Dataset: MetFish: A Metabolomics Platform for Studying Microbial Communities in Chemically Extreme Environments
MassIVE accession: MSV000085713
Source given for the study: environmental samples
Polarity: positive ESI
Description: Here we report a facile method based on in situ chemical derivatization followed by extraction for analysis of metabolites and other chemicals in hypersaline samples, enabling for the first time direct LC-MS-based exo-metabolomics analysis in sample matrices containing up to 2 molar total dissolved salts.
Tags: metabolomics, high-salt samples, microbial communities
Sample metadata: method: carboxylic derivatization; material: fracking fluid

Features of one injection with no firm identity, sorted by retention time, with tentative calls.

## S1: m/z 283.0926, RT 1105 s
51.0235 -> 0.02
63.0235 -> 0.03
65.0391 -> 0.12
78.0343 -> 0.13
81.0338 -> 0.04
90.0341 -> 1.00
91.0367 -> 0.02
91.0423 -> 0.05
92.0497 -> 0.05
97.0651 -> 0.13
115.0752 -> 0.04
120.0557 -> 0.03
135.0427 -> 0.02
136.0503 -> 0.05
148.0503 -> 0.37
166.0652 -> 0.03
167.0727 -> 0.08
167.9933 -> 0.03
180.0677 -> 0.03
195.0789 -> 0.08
Tentatively 1-(benzotriazol-1-yloxymethoxy)benzotriazole, c1ccc2c(c1)nnn2OCOn1nnc2ccccc21 or a related isomer (C13H10N6O2, [M+H]+). Confidence 0.52.
Structure candidates for C13H10N6O2 [M+H]+, most likely first: 1-(benzotriazol-1-yloxymethoxy)benzotriazole, c1ccc2c(c1)nnn2OCOn1nnc2ccccc21: 0.43; N,N'-bis(2,1,3-benzoxadiazol-4-yl)methanediamine, c1cc(NCNc2cccc3nonc23)c2nonc2c1: 0.06; something else: 0.51
Peak formulas, by exact mass: 148.0503: C7H6N3O+; 136.0503: C6H6N3O+; 92.0497: C6H6N+; 90.0341: C6H4N+; 78.0343: C5H4N+; 65.0391: C5H5+

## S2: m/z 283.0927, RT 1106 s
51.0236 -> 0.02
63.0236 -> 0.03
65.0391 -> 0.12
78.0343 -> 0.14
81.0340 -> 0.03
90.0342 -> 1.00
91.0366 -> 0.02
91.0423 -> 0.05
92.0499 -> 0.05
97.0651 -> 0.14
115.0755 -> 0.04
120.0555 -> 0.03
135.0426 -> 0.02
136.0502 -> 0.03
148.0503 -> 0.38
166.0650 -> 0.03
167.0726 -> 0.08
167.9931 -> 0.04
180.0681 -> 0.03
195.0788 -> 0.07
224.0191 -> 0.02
Tentatively 1-(benzotriazol-1-yloxymethoxy)benzotriazole, c1ccc2c(c1)nnn2OCOn1nnc2ccccc21 or a related isomer (C13H10N6O2, [M+H]+). Confidence 0.52.
Structure candidates for C13H10N6O2 [M+H]+, most likely first: 1-(benzotriazol-1-yloxymethoxy)benzotriazole, c1ccc2c(c1)nnn2OCOn1nnc2ccccc21: 0.43; N,N'-bis(2,1,3-benzoxadiazol-4-yl)methanediamine, c1cc(NCNc2cccc3nonc23)c2nonc2c1: 0.06; something else: 0.51
Peak formulas, by exact mass: 148.0503: C7H6N3O+; 92.0499: C6H6N+; 90.0342: C6H4N+; 78.0343: C5H4N+; 65.0391: C5H5+

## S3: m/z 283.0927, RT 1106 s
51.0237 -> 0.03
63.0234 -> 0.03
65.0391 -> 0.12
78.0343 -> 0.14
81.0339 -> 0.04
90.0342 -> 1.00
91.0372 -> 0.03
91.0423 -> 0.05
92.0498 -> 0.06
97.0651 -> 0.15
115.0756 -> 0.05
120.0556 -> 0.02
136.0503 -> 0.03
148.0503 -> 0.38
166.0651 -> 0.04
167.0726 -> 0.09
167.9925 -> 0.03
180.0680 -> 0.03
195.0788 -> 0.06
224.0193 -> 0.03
Tentatively 1-(benzotriazol-1-yloxymethoxy)benzotriazole, c1ccc2c(c1)nnn2OCOn1nnc2ccccc21 or a related isomer (C13H10N6O2, [M+H]+). Confidence 0.52.
Structure candidates for C13H10N6O2 [M+H]+, most likely first: 1-(benzotriazol-1-yloxymethoxy)benzotriazole, c1ccc2c(c1)nnn2OCOn1nnc2ccccc21: 0.43; N,N'-bis(2,1,3-benzoxadiazol-4-yl)methanediamine, c1cc(NCNc2cccc3nonc23)c2nonc2c1: 0.06; something else: 0.51
Peak formulas, by exact mass: 148.0503: C7H6N3O+; 92.0498: C6H6N+; 90.0342: C6H4N+; 78.0343: C5H4N+; 65.0391: C5H5+

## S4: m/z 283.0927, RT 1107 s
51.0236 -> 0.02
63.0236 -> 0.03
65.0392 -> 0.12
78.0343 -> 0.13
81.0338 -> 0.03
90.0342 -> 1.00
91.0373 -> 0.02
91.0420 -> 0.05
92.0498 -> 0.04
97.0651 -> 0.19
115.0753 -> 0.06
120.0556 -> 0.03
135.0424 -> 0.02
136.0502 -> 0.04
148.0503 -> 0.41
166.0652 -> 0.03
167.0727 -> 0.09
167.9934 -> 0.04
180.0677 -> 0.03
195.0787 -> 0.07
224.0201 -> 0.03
Tentatively 1-(benzotriazol-1-yloxymethoxy)benzotriazole, c1ccc2c(c1)nnn2OCOn1nnc2ccccc21 or a related isomer (C13H10N6O2, [M+H]+). Confidence 0.52.
Structure candidates for C13H10N6O2 [M+H]+, most likely first: 1-(benzotriazol-1-yloxymethoxy)benzotriazole, c1ccc2c(c1)nnn2OCOn1nnc2ccccc21: 0.43; N,N'-bis(2,1,3-benzoxadiazol-4-yl)methanediamine, c1cc(NCNc2cccc3nonc23)c2nonc2c1: 0.06; something else: 0.51
Peak formulas, by exact mass: 148.0503: C7H6N3O+; 136.0502: C6H6N3O+; 92.0498: C6H6N+; 90.0342: C6H4N+; 78.0343: C5H4N+; 65.0392: C5H5+

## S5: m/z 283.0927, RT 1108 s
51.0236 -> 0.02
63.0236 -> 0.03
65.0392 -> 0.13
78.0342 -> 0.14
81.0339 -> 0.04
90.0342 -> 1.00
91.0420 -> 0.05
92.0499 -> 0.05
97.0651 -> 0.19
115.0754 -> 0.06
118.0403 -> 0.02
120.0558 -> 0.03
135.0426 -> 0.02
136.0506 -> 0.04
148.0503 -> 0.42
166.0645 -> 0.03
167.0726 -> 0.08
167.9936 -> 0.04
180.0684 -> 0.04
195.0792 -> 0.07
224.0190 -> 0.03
Tentatively 1-(benzotriazol-1-yloxymethoxy)benzotriazole, c1ccc2c(c1)nnn2OCOn1nnc2ccccc21 or a related isomer (C13H10N6O2, [M+H]+). Confidence 0.52.
Structure candidates for C13H10N6O2 [M+H]+, most likely first: 1-(benzotriazol-1-yloxymethoxy)benzotriazole, c1ccc2c(c1)nnn2OCOn1nnc2ccccc21: 0.43; N,N'-bis(2,1,3-benzoxadiazol-4-yl)methanediamine, c1cc(NCNc2cccc3nonc23)c2nonc2c1: 0.06; something else: 0.51
Peak formulas, by exact mass: 148.0503: C7H6N3O+; 92.0499: C6H6N+; 90.0342: C6H4N+; 78.0342: C5H4N+; 65.0392: C5H5+

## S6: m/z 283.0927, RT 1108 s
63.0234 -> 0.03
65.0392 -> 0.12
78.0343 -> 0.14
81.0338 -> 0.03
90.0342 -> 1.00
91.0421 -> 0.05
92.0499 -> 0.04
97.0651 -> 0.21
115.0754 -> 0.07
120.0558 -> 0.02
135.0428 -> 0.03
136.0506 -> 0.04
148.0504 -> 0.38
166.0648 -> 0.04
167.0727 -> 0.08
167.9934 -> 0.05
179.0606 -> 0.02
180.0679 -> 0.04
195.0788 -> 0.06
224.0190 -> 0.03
Tentatively 1-(benzotriazol-1-yloxymethoxy)benzotriazole, c1ccc2c(c1)nnn2OCOn1nnc2ccccc21 or a related isomer (C13H10N6O2, [M+H]+). Confidence 0.52.
Structure candidates for C13H10N6O2 [M+H]+, most likely first: 1-(benzotriazol-1-yloxymethoxy)benzotriazole, c1ccc2c(c1)nnn2OCOn1nnc2ccccc21: 0.43; N,N'-bis(2,1,3-benzoxadiazol-4-yl)methanediamine, c1cc(NCNc2cccc3nonc23)c2nonc2c1: 0.06; something else: 0.51
Peak formulas, by exact mass: 148.0504: C7H6N3O+; 92.0499: C6H6N+; 90.0342: C6H4N+; 78.0343: C5H4N+; 65.0392: C5H5+

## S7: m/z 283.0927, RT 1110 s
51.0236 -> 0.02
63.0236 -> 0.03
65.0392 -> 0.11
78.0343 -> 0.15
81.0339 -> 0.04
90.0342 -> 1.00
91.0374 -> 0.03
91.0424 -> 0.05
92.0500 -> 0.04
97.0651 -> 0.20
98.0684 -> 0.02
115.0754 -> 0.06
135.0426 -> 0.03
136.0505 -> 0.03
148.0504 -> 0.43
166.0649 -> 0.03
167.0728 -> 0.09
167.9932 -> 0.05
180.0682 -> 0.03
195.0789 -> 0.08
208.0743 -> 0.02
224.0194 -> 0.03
Tentatively 1-(benzotriazol-1-yloxymethoxy)benzotriazole, c1ccc2c(c1)nnn2OCOn1nnc2ccccc21 or a related isomer (C13H10N6O2, [M+H]+). Confidence 0.52.
Structure candidates for C13H10N6O2 [M+H]+, most likely first: 1-(benzotriazol-1-yloxymethoxy)benzotriazole, c1ccc2c(c1)nnn2OCOn1nnc2ccccc21: 0.43; N,N'-bis(2,1,3-benzoxadiazol-4-yl)methanediamine, c1cc(NCNc2cccc3nonc23)c2nonc2c1: 0.06; something else: 0.51
Peak formulas, by exact mass: 148.0504: C7H6N3O+; 92.0500: C6H6N+; 90.0342: C6H4N+; 78.0343: C5H4N+; 65.0392: C5H5+

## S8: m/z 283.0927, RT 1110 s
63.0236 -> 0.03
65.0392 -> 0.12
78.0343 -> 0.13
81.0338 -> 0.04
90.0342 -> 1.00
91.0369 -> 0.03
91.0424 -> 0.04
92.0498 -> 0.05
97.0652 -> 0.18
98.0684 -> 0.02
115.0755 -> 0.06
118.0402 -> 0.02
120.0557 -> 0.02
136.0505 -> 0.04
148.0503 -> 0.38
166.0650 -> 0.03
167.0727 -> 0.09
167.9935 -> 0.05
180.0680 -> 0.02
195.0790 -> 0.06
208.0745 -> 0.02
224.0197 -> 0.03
Tentatively 1-(benzotriazol-1-yloxymethoxy)benzotriazole, c1ccc2c(c1)nnn2OCOn1nnc2ccccc21 or a related isomer (C13H10N6O2, [M+H]+). Confidence 0.52.
Structure candidates for C13H10N6O2 [M+H]+, most likely first: 1-(benzotriazol-1-yloxymethoxy)benzotriazole, c1ccc2c(c1)nnn2OCOn1nnc2ccccc21: 0.43; N,N'-bis(2,1,3-benzoxadiazol-4-yl)methanediamine, c1cc(NCNc2cccc3nonc23)c2nonc2c1: 0.06; something else: 0.51
Peak formulas, by exact mass: 148.0503: C7H6N3O+; 92.0498: C6H6N+; 90.0342: C6H4N+; 78.0343: C5H4N+; 65.0392: C5H5+

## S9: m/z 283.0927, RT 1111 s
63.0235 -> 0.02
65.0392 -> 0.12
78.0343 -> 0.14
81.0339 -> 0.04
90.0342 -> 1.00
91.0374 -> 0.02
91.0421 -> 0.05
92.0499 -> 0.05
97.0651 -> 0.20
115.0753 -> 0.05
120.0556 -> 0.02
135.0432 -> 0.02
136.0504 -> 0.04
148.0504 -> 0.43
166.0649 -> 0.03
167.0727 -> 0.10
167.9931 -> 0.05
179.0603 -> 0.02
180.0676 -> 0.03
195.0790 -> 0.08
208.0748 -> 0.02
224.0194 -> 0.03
Tentatively 1-(benzotriazol-1-yloxymethoxy)benzotriazole, c1ccc2c(c1)nnn2OCOn1nnc2ccccc21 or a related isomer (C13H10N6O2, [M+H]+). Confidence 0.52.
Structure candidates for C13H10N6O2 [M+H]+, most likely first: 1-(benzotriazol-1-yloxymethoxy)benzotriazole, c1ccc2c(c1)nnn2OCOn1nnc2ccccc21: 0.43; N,N'-bis(2,1,3-benzoxadiazol-4-yl)methanediamine, c1cc(NCNc2cccc3nonc23)c2nonc2c1: 0.06; something else: 0.51
Peak formulas, by exact mass: 148.0504: C7H6N3O+; 92.0499: C6H6N+; 90.0342: C6H4N+; 78.0343: C5H4N+; 65.0392: C5H5+

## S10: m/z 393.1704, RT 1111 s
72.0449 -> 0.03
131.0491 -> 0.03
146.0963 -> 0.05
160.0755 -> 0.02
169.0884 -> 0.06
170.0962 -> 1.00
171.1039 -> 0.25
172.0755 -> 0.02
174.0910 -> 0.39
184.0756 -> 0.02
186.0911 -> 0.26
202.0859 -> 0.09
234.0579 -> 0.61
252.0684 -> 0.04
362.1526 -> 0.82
Fragments with one fitting formula: 170.0962 C12H12N+, 146.0963 C10H12N+.

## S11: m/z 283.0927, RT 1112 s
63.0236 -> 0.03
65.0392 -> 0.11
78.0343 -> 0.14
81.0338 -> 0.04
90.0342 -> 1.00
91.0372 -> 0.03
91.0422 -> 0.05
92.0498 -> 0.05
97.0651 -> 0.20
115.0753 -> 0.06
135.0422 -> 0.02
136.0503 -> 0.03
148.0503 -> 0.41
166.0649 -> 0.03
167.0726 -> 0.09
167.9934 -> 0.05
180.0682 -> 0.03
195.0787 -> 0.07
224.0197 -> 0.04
Tentatively 1-(benzotriazol-1-yloxymethoxy)benzotriazole, c1ccc2c(c1)nnn2OCOn1nnc2ccccc21 or a related isomer (C13H10N6O2, [M+H]+). Confidence 0.52.
Structure candidates for C13H10N6O2 [M+H]+, most likely first: 1-(benzotriazol-1-yloxymethoxy)benzotriazole, c1ccc2c(c1)nnn2OCOn1nnc2ccccc21: 0.43; N,N'-bis(2,1,3-benzoxadiazol-4-yl)methanediamine, c1cc(NCNc2cccc3nonc23)c2nonc2c1: 0.06; something else: 0.51
Peak formulas, by exact mass: 148.0503: C7H6N3O+; 92.0498: C6H6N+; 90.0342: C6H4N+; 78.0343: C5H4N+; 65.0392: C5H5+

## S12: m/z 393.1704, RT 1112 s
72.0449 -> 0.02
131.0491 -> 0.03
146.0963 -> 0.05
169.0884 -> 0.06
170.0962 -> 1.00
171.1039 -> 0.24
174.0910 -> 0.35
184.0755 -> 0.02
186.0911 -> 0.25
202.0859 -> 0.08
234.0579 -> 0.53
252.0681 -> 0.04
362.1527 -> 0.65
Fragments with one fitting formula: 170.0962 C12H12N+, 146.0963 C10H12N+.

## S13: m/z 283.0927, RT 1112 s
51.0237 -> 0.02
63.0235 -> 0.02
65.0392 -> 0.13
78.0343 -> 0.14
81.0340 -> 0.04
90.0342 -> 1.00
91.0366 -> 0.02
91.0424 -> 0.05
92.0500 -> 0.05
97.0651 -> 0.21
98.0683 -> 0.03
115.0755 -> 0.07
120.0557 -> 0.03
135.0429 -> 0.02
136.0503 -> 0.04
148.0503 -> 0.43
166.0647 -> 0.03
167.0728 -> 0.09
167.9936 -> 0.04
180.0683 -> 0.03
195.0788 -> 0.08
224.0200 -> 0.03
Tentatively 1-(benzotriazol-1-yloxymethoxy)benzotriazole, c1ccc2c(c1)nnn2OCOn1nnc2ccccc21 or a related isomer (C13H10N6O2, [M+H]+). Confidence 0.52.
Structure candidates for C13H10N6O2 [M+H]+, most likely first: 1-(benzotriazol-1-yloxymethoxy)benzotriazole, c1ccc2c(c1)nnn2OCOn1nnc2ccccc21: 0.43; N,N'-bis(2,1,3-benzoxadiazol-4-yl)methanediamine, c1cc(NCNc2cccc3nonc23)c2nonc2c1: 0.06; something else: 0.51
Peak formulas, by exact mass: 148.0503: C7H6N3O+; 92.0500: C6H6N+; 90.0342: C6H4N+; 81.0340: C5H5O+; 78.0343: C5H4N+; 65.0392: C5H5+

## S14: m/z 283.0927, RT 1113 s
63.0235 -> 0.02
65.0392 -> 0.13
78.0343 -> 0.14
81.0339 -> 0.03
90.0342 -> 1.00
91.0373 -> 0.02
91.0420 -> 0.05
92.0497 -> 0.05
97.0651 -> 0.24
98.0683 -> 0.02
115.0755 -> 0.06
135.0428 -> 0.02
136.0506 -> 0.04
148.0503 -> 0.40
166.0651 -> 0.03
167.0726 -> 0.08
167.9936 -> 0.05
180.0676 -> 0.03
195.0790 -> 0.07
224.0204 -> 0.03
Tentatively 1-(benzotriazol-1-yloxymethoxy)benzotriazole, c1ccc2c(c1)nnn2OCOn1nnc2ccccc21 or a related isomer (C13H10N6O2, [M+H]+). Confidence 0.52.
Structure candidates for C13H10N6O2 [M+H]+, most likely first: 1-(benzotriazol-1-yloxymethoxy)benzotriazole, c1ccc2c(c1)nnn2OCOn1nnc2ccccc21: 0.43; N,N'-bis(2,1,3-benzoxadiazol-4-yl)methanediamine, c1cc(NCNc2cccc3nonc23)c2nonc2c1: 0.06; something else: 0.51
Peak formulas, by exact mass: 148.0503: C7H6N3O+; 136.0506: C6H6N3O+; 92.0497: C6H6N+; 90.0342: C6H4N+; 78.0343: C5H4N+; 65.0392: C5H5+

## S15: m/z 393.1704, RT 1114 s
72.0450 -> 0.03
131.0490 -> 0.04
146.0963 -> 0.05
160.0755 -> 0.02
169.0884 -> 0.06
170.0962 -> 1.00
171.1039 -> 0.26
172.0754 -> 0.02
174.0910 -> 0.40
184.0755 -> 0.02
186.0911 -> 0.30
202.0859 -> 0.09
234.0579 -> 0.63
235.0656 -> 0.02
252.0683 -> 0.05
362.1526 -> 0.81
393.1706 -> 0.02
Fragments with one fitting formula: 170.0962 C12H12N+, 146.0963 C10H12N+.
